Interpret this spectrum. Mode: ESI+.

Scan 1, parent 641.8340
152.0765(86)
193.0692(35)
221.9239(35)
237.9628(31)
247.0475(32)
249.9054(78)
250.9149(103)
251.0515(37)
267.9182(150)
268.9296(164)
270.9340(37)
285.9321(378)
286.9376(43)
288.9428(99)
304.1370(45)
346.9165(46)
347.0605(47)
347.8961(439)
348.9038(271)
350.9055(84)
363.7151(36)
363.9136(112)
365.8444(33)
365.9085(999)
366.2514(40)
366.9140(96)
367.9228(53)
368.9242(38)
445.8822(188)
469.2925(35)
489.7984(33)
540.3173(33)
Reads as inorganic or metal-containing ion. A better scan would help confirm this. Eluted at 260 s.

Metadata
Study organism: Colostethus panamansis
Instrument: maXis
Study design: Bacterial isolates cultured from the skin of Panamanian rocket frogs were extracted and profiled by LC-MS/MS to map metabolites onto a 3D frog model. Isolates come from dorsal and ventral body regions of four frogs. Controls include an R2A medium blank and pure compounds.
Extract: ethyl acetate
Setting: dorsal skin
Medium: R2A broth
Dataset: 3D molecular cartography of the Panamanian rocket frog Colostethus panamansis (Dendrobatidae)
